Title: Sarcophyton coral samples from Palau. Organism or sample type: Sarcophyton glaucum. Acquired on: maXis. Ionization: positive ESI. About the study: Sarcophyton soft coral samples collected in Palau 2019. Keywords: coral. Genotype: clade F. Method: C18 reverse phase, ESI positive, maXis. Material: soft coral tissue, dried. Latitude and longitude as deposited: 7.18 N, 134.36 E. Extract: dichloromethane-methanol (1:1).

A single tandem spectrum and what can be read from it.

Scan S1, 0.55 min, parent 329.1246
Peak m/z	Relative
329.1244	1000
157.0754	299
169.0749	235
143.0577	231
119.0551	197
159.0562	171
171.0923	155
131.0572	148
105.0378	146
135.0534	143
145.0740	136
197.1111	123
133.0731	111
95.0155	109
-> Low-mass fragments fit 157.0754 C10H9N2+. Formula: undetermined. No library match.
